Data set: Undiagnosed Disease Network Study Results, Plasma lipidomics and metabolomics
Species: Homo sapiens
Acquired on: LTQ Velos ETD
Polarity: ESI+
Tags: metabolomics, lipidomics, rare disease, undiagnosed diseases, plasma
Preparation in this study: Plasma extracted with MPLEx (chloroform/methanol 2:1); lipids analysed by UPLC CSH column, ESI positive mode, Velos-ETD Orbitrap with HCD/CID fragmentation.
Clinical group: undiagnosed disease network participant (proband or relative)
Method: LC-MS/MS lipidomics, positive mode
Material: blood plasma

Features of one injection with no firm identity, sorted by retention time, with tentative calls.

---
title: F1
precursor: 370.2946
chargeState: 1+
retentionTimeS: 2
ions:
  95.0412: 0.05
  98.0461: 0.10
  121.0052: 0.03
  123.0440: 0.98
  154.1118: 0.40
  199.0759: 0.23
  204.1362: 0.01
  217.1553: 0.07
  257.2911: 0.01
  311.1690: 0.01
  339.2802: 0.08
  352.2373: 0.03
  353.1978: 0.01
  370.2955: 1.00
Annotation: Tentative composition C21H40NO4+. This scan alone may not settle the call. Confidence 0.71.
Peak formulas, by exact mass: m/z 123.0440 C7H7O2+; m/z 370.2955 C21H40NO4+ precursor

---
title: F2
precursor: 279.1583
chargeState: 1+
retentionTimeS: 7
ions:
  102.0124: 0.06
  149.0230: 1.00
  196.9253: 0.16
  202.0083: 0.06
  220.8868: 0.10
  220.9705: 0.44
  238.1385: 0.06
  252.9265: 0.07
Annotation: Likely formula C16H22O4 ([M+H]+, ion C16H23O4+). This scan alone may not settle the call. Confidence 0.84.
Possible structures for C16H22O4 [M+H]+ (probability): Dibutyl phthalate, CCCCOC(=O)c1ccccc1C(=O)OCCCC (0.30); Diisobutyl phthalate, CC(C)COC(=O)c1ccccc1C(=O)OCC(C)C (0.07); MEHP, CCCCC(CC)COC(=O)c1ccccc1C(=O)O (0.04); Octyl hydrogen phthalate, CCCCCCCCOC(=O)c1ccccc1C(=O)O (0.04); not listed (0.55)
Peak formulas, by exact mass: m/z 149.0230 C8H5O3+

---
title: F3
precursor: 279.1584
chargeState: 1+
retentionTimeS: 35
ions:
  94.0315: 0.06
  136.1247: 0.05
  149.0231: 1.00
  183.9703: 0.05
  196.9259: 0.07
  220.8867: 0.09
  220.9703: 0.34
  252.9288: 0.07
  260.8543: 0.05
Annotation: Likely formula C16H22O4 ([M+H]+, ion C16H23O4+). Confidence 0.93.
Possible structures for C16H22O4 [M+H]+ (probability): Dibutyl phthalate, CCCCOC(=O)c1ccccc1C(=O)OCCCC (0.30); Diisobutyl phthalate, CC(C)COC(=O)c1ccccc1C(=O)OCC(C)C (0.11); MEHP, CCCCC(CC)COC(=O)c1ccccc1C(=O)O (0.08); Octyl hydrogen phthalate, CCCCCCCCOC(=O)c1ccccc1C(=O)O (0.05); not listed (0.46)
Peak formulas, by exact mass: m/z 149.0231 C8H5O3+

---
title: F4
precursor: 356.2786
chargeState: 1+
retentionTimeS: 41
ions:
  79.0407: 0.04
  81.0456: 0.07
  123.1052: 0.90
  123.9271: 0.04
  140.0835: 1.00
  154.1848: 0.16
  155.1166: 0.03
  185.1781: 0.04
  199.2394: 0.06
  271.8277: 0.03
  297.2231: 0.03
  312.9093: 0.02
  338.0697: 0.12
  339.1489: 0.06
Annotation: Tentative composition C20H38NO4+. This scan alone may not settle the call.

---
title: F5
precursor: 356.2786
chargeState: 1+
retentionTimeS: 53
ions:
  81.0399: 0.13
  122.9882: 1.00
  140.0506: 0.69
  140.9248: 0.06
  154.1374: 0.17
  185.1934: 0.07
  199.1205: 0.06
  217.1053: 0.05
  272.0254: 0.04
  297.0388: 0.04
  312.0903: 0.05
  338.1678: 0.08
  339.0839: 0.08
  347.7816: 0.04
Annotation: Tentative composition C20H38NO4+. This scan alone may not settle the call.

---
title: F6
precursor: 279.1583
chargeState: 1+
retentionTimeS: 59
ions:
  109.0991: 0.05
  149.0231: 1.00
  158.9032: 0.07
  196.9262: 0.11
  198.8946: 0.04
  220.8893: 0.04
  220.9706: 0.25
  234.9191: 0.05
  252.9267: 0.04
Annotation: Likely formula C16H22O4 ([M+H]+, ion C16H23O4+). Confidence 0.94.
Possible structures for C16H22O4 [M+H]+ (probability): Dibutyl phthalate, CCCCOC(=O)c1ccccc1C(=O)OCCCC (0.30); Diisobutyl phthalate, CC(C)COC(=O)c1ccccc1C(=O)OCC(C)C (0.11); MEHP, CCCCC(CC)COC(=O)c1ccccc1C(=O)O (0.08); Octyl hydrogen phthalate, CCCCCCCCOC(=O)c1ccccc1C(=O)O (0.05); not listed (0.46)
Peak formulas, by exact mass: m/z 149.0231 C8H5O3+

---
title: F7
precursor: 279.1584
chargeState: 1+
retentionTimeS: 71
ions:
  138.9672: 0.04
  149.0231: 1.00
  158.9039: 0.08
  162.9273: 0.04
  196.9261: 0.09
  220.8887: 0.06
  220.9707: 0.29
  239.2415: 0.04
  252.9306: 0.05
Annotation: Likely formula C16H22O4 ([M+H]+, ion C16H23O4+). Confidence 0.94.
Possible structures for C16H22O4 [M+H]+ (probability): Dibutyl phthalate, CCCCOC(=O)c1ccccc1C(=O)OCCCC (0.30); Diisobutyl phthalate, CC(C)COC(=O)c1ccccc1C(=O)OCC(C)C (0.11); MEHP, CCCCC(CC)COC(=O)c1ccccc1C(=O)O (0.08); Octyl hydrogen phthalate, CCCCCCCCOC(=O)c1ccccc1C(=O)O (0.05); not listed (0.46)
Peak formulas, by exact mass: m/z 149.0231 C8H5O3+

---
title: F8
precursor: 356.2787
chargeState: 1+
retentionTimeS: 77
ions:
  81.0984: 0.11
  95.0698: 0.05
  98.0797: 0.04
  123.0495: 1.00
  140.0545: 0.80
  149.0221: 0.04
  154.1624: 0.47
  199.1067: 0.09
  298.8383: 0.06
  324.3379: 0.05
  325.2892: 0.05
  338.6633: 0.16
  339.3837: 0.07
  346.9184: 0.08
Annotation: Tentative composition C20H38NO4+. This scan alone may not settle the call. Some main peaks are unassigned, so the spectrum may be mixed.

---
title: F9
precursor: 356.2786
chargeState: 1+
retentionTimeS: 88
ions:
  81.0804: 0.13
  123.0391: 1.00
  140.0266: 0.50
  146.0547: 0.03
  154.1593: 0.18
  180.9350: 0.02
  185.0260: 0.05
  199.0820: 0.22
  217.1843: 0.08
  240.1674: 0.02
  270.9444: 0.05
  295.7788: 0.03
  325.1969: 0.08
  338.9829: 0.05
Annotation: Tentative composition C20H38NO4+. This scan alone may not settle the call.

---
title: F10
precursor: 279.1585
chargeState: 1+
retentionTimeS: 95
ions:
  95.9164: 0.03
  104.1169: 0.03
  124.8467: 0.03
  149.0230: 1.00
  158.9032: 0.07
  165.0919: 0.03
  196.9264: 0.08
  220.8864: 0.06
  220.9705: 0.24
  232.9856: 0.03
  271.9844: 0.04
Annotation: Likely formula C16H22O4 ([M+H]+, ion C16H23O4+). Likely class: Benzene and substituted derivatives. This scan alone may not settle the call. Confidence 0.86.
Possible structures for C16H22O4 [M+H]+ (probability): Dibutyl phthalate, CCCCOC(=O)c1ccccc1C(=O)OCCCC (0.30); Diisobutyl phthalate, CC(C)COC(=O)c1ccccc1C(=O)OCC(C)C (0.07); MEHP, CCCCC(CC)COC(=O)c1ccccc1C(=O)O (0.04); Octyl hydrogen phthalate, CCCCCCCCOC(=O)c1ccccc1C(=O)O (0.04); not listed (0.55)
Peak formulas, by exact mass: m/z 149.0230 C8H5O3+

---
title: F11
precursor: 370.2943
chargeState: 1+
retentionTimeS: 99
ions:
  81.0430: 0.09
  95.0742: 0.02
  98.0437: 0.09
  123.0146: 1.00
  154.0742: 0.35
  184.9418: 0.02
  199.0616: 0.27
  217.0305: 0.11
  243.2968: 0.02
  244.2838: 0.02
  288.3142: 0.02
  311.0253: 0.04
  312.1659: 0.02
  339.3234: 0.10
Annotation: Tentative composition C21H40NO4+. This scan alone may not settle the call.

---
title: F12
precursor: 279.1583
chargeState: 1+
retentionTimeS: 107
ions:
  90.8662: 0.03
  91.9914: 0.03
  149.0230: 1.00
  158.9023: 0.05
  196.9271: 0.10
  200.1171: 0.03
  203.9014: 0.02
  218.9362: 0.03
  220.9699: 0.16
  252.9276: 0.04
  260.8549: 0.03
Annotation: Likely formula C16H22O4 ([M+H]+, ion C16H23O4+). Likely class: Benzene and substituted derivatives. Confidence 0.94.
Possible structures for C16H22O4 [M+H]+ (probability): Dibutyl phthalate, CCCCOC(=O)c1ccccc1C(=O)OCCCC (0.30); Diisobutyl phthalate, CC(C)COC(=O)c1ccccc1C(=O)OCC(C)C (0.11); MEHP, CCCCC(CC)COC(=O)c1ccccc1C(=O)O (0.08); Octyl hydrogen phthalate, CCCCCCCCOC(=O)c1ccccc1C(=O)O (0.05); not listed (0.46)
Peak formulas, by exact mass: m/z 149.0230 C8H5O3+

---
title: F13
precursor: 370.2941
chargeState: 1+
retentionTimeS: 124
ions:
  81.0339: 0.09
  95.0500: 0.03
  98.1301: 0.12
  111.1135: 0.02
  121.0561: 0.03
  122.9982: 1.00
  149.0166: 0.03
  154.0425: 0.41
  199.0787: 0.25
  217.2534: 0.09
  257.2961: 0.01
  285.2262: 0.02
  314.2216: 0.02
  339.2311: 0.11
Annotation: Tentative composition C21H40NO4+. This scan alone may not settle the call.

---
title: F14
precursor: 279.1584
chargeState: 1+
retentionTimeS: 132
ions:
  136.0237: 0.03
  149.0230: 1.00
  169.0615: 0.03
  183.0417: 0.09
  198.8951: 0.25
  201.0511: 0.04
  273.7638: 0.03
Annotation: Likely formula C16H22O4 ([M+H]+, ion C16H23O4+). Likely class: Benzene and substituted derivatives. Confidence 0.70.
Possible structures for C16H22O4 [M+H]+ (probability): Diisobutyl phthalate, CC(C)COC(=O)c1ccccc1C(=O)OCC(C)C (0.18); Dibutyl phthalate, CCCCOC(=O)c1ccccc1C(=O)OCCCC (0.05); Octyl hydrogen phthalate, CCCCCCCCOC(=O)c1ccccc1C(=O)O (0.05); not listed (0.72)
Peak formulas, by exact mass: m/z 149.0230 C8H5O3+

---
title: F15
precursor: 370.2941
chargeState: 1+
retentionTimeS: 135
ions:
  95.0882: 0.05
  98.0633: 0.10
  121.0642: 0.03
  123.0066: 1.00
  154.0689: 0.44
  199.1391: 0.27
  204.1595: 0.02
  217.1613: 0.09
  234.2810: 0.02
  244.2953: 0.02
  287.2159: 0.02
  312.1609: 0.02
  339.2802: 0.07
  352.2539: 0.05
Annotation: Tentative composition C21H40NO4+. This scan alone may not settle the call. Confidence 0.74.

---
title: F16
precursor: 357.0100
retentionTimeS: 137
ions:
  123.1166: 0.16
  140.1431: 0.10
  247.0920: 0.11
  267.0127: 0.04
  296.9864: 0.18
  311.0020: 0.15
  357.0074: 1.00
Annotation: By mass alone: 140.1431 C9H18N+, 123.1166 C9H15+. No confident formula. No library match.

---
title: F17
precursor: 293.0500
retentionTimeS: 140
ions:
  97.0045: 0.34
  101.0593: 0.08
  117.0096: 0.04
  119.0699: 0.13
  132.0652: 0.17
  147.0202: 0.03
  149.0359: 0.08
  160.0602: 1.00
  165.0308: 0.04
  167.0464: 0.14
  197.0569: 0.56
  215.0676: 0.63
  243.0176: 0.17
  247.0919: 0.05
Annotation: By mass alone: 119.0699 C5H11O3+. No confident formula. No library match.

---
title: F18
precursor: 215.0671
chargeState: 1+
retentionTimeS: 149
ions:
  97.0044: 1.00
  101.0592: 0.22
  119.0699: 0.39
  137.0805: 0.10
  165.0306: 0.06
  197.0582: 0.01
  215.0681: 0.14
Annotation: Tentative composition C6H16O6P+. Likely class: Organic phosphonic acids and derivatives. Confidence 0.68.
Peak formulas, by exact mass: m/z 97.0044 CH6O3P+; m/z 101.0592 C5H9O2+; m/z 119.0699 C5H11O3+ (loss of CH5O3P); m/z 165.0306 C5H10O4P+ (loss of CH6O2); m/z 215.0681 C6H16O6P+ precursor

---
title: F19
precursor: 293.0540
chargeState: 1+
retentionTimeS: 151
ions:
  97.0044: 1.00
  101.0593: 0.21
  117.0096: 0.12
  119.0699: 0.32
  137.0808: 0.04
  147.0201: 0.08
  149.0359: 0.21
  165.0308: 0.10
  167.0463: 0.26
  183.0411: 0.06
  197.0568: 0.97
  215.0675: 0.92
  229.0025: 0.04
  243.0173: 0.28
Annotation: Reads as inorganic or metal-containing ion. This scan alone may not settle the call. Confidence 0.78.

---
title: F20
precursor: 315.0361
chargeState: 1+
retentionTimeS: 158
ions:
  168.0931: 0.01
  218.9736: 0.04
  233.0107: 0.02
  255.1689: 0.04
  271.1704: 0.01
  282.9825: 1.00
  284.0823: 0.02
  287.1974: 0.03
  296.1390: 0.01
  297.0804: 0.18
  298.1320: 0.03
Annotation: Reads as inorganic or metal-containing ion. Confidence 0.80.

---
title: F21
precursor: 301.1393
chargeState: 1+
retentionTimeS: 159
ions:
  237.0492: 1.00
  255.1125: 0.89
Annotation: The ion is C16H22NaO4+. Another ion of the same compound would help confirm this.

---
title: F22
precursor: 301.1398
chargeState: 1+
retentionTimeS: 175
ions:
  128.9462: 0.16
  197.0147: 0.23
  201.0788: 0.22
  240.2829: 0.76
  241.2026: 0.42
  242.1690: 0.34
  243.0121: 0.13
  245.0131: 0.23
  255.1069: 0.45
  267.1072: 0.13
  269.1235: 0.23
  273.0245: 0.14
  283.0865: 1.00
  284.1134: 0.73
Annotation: Tentative composition C16H22NaO4+. This scan alone may not settle the call.

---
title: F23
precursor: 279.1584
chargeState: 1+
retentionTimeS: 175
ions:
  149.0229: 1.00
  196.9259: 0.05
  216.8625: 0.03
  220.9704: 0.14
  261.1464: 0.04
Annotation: Likely formula C16H22O4 ([M+H]+, ion C16H23O4+). Confidence 0.77.
Possible structures for C16H22O4 [M+H]+ (probability): Dibutyl phthalate, CCCCOC(=O)c1ccccc1C(=O)OCCCC (0.27); Diisobutyl phthalate, CC(C)COC(=O)c1ccccc1C(=O)OCC(C)C (0.05); Octyl hydrogen phthalate, CCCCCCCCOC(=O)c1ccccc1C(=O)O (0.04); not listed (0.64)
Peak formulas, by exact mass: m/z 149.0229 C8H5O3+

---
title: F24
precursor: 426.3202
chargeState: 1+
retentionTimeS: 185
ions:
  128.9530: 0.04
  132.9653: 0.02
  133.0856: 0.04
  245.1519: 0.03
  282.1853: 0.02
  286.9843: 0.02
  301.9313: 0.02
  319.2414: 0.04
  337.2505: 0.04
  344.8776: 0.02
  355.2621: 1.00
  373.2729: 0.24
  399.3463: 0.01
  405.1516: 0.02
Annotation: Tentatively cholic acid, CC(CCC(=O)O)C1CCC2C3C(O)CC4CC(O)CCC4(C)C3CC(O)C12C (C24H40O5, [M+NH4]+). Confidence 0.63.
Possible structures for C24H40O5 [M+NH4]+ (probability): cholic acid, CC(CCC(=O)O)C1CCC2C3C(O)CC4CC(O)CCC4(C)C3CC(O)C12C (0.63); avicholic acid, CC(CCC(=O)O)C1C(O)CC2C3C(O)CC4CC(O)CCC4(C)C3CCC21C (0.04); not listed (0.33)
Peak formulas, by exact mass: m/z 355.2621 C24H35O2+ (loss of H9NO3); m/z 373.2729 C24H37O3+ (loss of 2 H2O + NH3)

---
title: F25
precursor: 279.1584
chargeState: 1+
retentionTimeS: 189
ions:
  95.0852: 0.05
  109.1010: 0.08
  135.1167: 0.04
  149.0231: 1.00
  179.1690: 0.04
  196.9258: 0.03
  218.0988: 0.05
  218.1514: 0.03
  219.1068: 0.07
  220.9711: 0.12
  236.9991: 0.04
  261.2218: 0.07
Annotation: Likely formula C16H22O4 ([M+H]+, ion C16H23O4+). Likely class: Benzene and substituted derivatives. Confidence 0.93.
Possible structures for C16H22O4 [M+H]+ (probability): Dibutyl phthalate, CCCCOC(=O)c1ccccc1C(=O)OCCCC (0.30); Diisobutyl phthalate, CC(C)COC(=O)c1ccccc1C(=O)OCC(C)C (0.11); MEHP, CCCCC(CC)COC(=O)c1ccccc1C(=O)O (0.08); Octyl hydrogen phthalate, CCCCCCCCOC(=O)c1ccccc1C(=O)O (0.05); not listed (0.46)
Peak formulas, by exact mass: m/z 95.0852 C7H11+; m/z 109.1010 C8H13+; m/z 149.0231 C8H5O3+

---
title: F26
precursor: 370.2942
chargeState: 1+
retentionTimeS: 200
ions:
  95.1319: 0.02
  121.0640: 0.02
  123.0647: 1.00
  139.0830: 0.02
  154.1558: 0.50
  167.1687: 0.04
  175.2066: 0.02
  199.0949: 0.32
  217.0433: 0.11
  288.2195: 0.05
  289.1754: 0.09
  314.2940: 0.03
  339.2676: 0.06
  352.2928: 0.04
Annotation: Tentative composition C21H40NO4+. Confidence 0.54.
Peak formulas, by exact mass: m/z 123.0647 C4H11O4+; m/z 199.0949 C10H15O4+

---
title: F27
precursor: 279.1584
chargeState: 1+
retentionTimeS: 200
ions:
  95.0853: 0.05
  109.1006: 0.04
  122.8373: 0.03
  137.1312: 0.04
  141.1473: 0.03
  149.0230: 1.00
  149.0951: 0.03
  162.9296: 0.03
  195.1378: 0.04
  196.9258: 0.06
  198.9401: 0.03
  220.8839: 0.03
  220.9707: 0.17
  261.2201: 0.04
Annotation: Likely formula C16H22O4 ([M+H]+, ion C16H23O4+). Confidence 0.93.
Possible structures for C16H22O4 [M+H]+ (probability): Dibutyl phthalate, CCCCOC(=O)c1ccccc1C(=O)OCCCC (0.30); Diisobutyl phthalate, CC(C)COC(=O)c1ccccc1C(=O)OCC(C)C (0.11); MEHP, CCCCC(CC)COC(=O)c1ccccc1C(=O)O (0.08); Octyl hydrogen phthalate, CCCCCCCCOC(=O)c1ccccc1C(=O)O (0.05); not listed (0.46)
Peak formulas, by exact mass: m/z 95.0853 C7H11+; m/z 109.1006 C8H13+; m/z 149.0230 C8H5O3+

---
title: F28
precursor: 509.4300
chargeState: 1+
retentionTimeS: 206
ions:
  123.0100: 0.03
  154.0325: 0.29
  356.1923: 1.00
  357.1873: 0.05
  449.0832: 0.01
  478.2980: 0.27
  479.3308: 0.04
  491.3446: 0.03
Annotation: Tentative composition C30H57N2O4+. This scan alone may not settle the call. Some main peaks are unassigned, so the spectrum may be mixed.

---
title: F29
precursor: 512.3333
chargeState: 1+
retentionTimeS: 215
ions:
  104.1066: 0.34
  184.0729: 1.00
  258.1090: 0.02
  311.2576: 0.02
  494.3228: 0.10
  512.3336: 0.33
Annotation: Tentatively the lipid LPC 16:0;O (C24H50NO8P, [M+H]+). Confidence 0.99.
Peak formulas, by exact mass: m/z 104.1066 C5H14NO+; m/z 184.0729 C5H15NO4P+; m/z 494.3228 C24H49NO7P+ (loss of H2O); m/z 512.3336 C24H51NO8P+ precursor
